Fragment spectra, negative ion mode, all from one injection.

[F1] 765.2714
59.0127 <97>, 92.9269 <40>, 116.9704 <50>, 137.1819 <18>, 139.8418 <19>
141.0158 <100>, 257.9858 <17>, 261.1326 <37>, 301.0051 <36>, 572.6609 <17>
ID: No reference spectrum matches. No confident formula.

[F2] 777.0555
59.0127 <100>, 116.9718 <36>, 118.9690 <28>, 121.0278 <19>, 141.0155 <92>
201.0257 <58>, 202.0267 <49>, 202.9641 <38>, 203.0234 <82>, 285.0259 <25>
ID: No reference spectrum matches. No confident formula.

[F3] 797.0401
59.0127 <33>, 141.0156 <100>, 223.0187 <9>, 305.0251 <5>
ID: Likely salt cluster ion: C20H30O20Na9-.

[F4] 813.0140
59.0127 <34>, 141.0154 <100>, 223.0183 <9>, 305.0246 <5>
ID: Likely salt cluster ion: C20H30O20Na8K-.

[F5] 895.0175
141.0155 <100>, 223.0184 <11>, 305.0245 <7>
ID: Likely salt cluster ion: C22H33O22Na9K-.

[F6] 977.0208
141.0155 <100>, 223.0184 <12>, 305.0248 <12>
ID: Likely salt cluster ion: C22H36O26PNa10-.

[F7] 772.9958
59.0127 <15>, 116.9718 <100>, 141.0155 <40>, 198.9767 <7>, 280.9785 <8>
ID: Likely salt cluster ion: C18H27O18ClNa9-.

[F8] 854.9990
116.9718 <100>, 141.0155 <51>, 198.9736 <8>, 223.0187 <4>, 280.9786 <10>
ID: Likely salt cluster ion: C20H30O20ClNa10-.

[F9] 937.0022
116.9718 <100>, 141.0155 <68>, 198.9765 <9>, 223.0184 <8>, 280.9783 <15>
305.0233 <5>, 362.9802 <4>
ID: Likely salt cluster ion: C22H33O22ClNa11-.

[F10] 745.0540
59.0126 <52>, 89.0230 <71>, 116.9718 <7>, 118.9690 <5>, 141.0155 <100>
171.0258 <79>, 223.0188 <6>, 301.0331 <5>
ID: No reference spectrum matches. No confident formula.

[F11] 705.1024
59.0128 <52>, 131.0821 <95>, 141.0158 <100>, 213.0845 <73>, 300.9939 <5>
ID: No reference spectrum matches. No confident formula.

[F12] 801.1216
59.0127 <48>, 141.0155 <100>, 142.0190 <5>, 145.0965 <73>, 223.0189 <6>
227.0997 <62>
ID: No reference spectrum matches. No confident formula.

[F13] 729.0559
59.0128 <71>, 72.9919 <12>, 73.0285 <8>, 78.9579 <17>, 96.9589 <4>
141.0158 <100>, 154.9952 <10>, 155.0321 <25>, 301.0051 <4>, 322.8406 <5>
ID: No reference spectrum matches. No confident formula.

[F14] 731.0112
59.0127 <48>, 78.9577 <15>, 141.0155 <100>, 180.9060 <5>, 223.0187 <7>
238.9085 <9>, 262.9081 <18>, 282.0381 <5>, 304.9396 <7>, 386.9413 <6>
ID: Likely salt cluster ion: C18H27O18Na7K-.

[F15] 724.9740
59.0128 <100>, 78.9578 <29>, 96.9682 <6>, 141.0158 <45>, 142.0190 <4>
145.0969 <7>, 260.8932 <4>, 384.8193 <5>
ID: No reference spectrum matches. No confident formula.

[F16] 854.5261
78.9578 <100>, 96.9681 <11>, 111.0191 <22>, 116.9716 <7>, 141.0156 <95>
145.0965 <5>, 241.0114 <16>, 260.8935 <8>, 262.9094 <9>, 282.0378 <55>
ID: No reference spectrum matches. No confident formula.

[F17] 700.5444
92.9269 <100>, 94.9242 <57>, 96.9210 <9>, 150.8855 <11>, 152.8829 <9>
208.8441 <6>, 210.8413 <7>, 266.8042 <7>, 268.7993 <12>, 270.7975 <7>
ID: Ion formula probably C50H70NO-. Some main peaks are unassigned, so the spectrum may be mixed.

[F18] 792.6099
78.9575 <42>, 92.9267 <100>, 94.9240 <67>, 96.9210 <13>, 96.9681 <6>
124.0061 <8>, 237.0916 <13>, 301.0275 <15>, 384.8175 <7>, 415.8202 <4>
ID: Main product ions: 237.0916 C16H13O2-, 96.9681 H2O4P-. Ion formula probably C43H87NO9P-. Some main peaks are unassigned, so the spectrum may be mixed.

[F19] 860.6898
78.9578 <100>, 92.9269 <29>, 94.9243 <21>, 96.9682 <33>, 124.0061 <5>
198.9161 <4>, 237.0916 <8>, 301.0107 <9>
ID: Tentatively the lipid CerP 52:5;O2 (C52H96NO6P, [M-H]-).

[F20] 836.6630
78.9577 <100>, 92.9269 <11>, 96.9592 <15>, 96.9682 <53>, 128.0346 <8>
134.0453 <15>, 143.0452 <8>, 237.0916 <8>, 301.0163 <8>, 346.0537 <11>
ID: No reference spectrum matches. No confident formula.

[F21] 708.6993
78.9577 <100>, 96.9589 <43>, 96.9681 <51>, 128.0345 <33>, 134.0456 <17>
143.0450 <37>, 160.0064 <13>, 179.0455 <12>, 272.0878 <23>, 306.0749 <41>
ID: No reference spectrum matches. No confident formula.

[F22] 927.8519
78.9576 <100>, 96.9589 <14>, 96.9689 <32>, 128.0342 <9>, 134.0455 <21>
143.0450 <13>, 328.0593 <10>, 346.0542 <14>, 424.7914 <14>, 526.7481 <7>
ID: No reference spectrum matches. No confident formula.

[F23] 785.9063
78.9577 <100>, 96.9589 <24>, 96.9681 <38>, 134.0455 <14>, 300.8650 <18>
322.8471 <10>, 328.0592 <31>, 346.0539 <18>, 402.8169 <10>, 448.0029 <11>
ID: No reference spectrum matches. No confident formula.

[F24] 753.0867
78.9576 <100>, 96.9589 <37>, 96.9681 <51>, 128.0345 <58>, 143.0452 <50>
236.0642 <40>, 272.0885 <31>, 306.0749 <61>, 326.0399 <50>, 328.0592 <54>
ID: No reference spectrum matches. No confident formula.

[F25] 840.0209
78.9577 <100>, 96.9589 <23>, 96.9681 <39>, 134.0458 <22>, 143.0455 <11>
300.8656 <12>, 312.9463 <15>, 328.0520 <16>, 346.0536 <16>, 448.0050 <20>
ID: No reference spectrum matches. No confident formula.

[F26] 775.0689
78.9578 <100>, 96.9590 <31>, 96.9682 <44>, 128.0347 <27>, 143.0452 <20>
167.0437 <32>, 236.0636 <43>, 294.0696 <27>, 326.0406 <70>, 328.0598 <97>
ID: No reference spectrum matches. No confident formula.

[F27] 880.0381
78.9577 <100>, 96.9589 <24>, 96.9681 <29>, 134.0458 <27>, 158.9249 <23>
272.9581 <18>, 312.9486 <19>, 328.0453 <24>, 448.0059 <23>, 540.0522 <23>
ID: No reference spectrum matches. No confident formula.

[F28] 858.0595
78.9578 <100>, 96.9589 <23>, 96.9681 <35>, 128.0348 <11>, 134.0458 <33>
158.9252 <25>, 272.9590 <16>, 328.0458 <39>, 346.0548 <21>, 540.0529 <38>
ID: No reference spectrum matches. No confident formula.

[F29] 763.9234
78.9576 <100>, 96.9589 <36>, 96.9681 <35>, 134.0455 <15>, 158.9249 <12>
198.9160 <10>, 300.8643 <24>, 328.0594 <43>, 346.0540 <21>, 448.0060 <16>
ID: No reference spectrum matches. No confident formula.

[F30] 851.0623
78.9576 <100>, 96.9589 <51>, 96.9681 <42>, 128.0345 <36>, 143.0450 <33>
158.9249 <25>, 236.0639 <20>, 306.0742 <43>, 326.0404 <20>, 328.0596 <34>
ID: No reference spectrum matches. No confident formula.

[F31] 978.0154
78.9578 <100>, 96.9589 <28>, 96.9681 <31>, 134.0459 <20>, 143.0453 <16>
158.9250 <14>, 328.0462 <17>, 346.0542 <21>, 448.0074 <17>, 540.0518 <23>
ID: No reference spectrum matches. No confident formula.

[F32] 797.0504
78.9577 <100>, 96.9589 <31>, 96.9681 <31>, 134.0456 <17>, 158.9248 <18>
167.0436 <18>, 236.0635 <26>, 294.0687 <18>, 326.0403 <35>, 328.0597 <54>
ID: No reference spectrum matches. No confident formula.

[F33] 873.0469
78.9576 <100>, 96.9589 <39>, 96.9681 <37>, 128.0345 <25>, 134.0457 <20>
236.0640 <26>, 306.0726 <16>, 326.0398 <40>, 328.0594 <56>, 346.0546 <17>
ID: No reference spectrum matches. No confident formula.

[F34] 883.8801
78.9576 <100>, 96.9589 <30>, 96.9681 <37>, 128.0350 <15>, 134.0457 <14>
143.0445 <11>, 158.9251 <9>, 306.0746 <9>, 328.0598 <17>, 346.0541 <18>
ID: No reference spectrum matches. No confident formula.

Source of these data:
Source given for the study: Rattus norvegicus
MS platform: Thermo Q Exactive HF-X Orbitrap
Run details: method: negative ion mode, reversed phase HSS T3; chromatography: Reversed phase; ACQUITY UPLC HSS T3 (100 x 2.1mm,1.8um); material: Rat H9C2 cell line
Dataset: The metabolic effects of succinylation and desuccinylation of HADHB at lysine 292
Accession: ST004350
